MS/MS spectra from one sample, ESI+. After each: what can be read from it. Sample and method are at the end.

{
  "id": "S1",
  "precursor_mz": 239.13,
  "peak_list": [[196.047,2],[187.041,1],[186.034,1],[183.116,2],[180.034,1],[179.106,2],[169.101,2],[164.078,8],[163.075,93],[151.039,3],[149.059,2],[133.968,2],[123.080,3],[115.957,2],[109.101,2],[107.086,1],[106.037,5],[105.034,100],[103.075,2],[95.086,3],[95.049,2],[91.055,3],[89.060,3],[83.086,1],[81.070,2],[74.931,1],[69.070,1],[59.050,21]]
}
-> No formula scored well. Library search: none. RT = 39.4 min

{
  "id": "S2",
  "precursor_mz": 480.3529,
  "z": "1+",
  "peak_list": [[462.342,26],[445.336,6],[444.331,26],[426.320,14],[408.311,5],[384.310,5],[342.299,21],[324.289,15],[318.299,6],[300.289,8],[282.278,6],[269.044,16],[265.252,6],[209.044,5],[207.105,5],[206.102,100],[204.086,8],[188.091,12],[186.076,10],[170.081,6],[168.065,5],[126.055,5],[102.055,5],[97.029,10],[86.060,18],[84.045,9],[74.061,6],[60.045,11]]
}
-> By mass alone: 170.081 C8H12NO3+, 97.029 C5H5O2+. No formula scored well. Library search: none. RT = 39.5 min

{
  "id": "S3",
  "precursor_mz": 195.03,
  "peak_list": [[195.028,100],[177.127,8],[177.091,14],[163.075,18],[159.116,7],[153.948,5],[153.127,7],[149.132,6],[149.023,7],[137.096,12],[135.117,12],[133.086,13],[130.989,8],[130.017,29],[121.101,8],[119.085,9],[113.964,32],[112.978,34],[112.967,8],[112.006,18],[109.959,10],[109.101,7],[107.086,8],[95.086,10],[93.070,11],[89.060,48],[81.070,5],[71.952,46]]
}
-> No formula scored well. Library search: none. RT = 39.4 min

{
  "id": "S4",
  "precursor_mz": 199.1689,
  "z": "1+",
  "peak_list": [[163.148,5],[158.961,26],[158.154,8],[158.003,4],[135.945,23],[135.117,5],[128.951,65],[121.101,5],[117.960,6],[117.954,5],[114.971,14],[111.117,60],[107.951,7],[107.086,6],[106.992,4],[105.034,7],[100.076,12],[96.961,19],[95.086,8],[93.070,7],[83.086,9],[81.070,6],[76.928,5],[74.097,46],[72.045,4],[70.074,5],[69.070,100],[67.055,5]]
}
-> By mass alone: 158.154 C9H20NO+, 111.117 C8H15+, 95.086 C7H11+. No formula scored well. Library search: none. RT = 39.4 min

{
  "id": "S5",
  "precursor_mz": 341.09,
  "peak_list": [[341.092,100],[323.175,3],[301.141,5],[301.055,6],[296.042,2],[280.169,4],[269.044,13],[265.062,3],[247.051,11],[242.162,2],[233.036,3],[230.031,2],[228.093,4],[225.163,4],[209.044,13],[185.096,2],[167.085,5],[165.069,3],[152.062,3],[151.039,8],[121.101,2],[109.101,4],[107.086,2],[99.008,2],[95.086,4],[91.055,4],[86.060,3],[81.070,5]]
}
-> By mass alone: 109.101 C8H13+, 107.086 C8H11+, 99.008 C4H3O3+, 95.086 C7H11+. No formula scored well. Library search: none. RT = 39.5 min

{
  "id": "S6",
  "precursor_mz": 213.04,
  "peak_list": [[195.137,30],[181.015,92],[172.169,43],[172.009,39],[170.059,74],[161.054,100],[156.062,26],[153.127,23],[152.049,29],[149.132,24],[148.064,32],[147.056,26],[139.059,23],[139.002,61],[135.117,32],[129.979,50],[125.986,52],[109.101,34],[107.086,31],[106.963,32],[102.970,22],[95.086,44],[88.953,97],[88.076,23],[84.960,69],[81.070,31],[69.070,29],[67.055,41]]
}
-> No formula scored well. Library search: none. RT = 39.4 min

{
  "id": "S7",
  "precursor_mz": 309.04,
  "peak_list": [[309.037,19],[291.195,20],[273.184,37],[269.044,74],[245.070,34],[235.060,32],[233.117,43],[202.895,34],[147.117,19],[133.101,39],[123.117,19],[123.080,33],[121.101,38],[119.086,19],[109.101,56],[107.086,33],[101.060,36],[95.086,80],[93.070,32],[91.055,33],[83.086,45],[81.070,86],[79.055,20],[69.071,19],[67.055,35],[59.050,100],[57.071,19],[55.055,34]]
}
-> By mass alone: 107.086 C8H11+, 101.060 C5H9O2+, 95.086 C7H11+, 93.070 C7H9+. No formula scored well. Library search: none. RT = 39.4 min

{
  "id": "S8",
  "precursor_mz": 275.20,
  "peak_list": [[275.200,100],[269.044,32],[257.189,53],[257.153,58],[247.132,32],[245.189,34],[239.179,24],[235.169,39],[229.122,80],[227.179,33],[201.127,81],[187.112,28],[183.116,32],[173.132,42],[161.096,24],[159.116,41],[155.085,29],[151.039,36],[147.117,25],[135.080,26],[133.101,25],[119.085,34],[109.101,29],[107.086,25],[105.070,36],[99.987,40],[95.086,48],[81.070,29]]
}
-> By mass alone: 173.132 C13H17+, 159.116 C12H15+, 147.117 C11H15+, 135.080 C9H11O+, 133.101 C10H13+, 119.085 C9H11+, 109.101 C8H13+, 107.086 C8H11+, 105.070 C8H9+, 95.086 C7H11+. No formula scored well. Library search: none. RT = 39.4 min

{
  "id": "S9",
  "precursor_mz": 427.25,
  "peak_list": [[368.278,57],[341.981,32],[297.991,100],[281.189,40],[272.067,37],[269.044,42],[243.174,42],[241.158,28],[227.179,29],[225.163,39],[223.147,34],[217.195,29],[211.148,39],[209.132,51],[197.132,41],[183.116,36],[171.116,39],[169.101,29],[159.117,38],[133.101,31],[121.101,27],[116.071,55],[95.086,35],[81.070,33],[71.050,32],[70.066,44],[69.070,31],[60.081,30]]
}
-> By mass alone: 171.116 C13H15+, 169.101 C13H13+, 159.117 C12H15+, 133.101 C10H13+, 116.071 C5H10NO2+, 95.086 C7H11+. No formula scored well. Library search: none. RT = 39.5 min

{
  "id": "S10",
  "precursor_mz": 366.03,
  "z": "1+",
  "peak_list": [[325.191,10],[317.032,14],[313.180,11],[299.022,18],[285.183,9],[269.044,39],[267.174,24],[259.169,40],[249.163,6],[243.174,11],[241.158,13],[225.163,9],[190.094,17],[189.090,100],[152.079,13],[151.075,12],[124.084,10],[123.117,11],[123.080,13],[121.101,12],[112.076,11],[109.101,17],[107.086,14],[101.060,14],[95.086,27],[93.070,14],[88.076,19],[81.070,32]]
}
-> By mass alone: 151.075 C9H11O2+, 123.117 C9H15+, 123.080 C8H11O+, 112.076 C6H10NO+, 109.101 C8H13+, 107.086 C8H11+, 101.060 C5H9O2+, 95.086 C7H11+, 93.070 C7H9+, 88.076 C4H10NO+. No formula scored well. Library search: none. RT = 39.4 min

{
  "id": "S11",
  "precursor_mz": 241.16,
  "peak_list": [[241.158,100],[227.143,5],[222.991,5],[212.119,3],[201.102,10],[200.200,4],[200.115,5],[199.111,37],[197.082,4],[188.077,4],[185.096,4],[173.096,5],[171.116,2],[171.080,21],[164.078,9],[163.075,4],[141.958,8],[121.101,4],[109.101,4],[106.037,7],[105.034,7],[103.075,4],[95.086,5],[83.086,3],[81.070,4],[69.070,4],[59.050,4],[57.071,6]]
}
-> By mass alone: 171.116 C13H15+, 109.101 C8H13+, 95.086 C7H11+. No formula scored well. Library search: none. RT = 39.4 min

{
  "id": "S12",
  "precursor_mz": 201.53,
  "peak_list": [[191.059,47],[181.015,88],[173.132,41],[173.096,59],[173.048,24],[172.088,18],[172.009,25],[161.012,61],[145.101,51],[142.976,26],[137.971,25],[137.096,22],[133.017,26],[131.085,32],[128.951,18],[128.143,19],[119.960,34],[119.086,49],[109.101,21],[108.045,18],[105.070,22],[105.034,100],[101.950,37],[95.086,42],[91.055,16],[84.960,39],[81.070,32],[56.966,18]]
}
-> No formula scored well. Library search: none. RT = 39.4 min

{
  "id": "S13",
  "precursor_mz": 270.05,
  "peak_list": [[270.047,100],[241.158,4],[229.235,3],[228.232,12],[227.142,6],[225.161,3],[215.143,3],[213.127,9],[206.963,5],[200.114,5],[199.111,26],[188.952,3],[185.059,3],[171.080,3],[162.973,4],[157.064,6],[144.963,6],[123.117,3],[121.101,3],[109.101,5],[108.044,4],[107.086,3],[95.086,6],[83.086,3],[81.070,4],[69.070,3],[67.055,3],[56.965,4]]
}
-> By mass alone: 108.044 C6H6NO+. No formula scored well. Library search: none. RT = 39.4 min

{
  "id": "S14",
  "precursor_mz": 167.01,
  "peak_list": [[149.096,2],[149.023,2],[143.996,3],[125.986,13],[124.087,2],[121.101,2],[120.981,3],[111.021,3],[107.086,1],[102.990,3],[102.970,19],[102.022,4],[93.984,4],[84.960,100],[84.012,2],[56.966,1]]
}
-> Reads as calcium adduct ion (CaC3H8N2O2Na+). Estimated probability 0.86. RT = 39.4 min

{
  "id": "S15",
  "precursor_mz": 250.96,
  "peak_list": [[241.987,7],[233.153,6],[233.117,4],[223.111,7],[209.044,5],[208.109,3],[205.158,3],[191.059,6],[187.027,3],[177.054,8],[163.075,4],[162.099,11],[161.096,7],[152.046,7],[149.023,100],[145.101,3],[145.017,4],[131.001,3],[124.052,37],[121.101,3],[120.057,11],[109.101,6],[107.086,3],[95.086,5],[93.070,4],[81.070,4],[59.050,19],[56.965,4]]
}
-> No formula scored well. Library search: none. RT = 39.4 min

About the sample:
Source: Aspergillus wentii
Acquired on: Q Exactive
Data set: FAC-MS A terreus
Repository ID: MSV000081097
